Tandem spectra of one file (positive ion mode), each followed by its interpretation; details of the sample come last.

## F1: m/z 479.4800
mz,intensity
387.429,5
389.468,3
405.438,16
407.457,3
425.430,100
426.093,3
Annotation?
Tentative composition C32H63O2+. A better scan would help confirm this. Some main peaks are unassigned, so the spectrum may be mixed. Eluted at 63.8 min.

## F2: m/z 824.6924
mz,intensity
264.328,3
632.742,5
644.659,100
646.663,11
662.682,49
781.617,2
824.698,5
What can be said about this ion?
Ion formula C49H94NO8+; adduct and structure open. A better scan would help confirm this. Eluted at 63.8 min.

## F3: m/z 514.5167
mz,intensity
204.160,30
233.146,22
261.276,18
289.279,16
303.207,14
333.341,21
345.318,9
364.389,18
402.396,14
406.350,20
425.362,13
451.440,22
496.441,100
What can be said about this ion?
Tentative composition C32H68NO3+. A better scan would help confirm this. Eluted at 63.8 min.

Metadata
Sample origin: Mus musculus
MS platform: LTQ Orbitrap Velos
Strain: C57BL/6J
Extract: MPLEx chloroform/methanol, lipid phase
Treatment: mock (PBS)
Time: 6 days
Method: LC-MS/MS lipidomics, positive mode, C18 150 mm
Material: brain cortex
Dataset: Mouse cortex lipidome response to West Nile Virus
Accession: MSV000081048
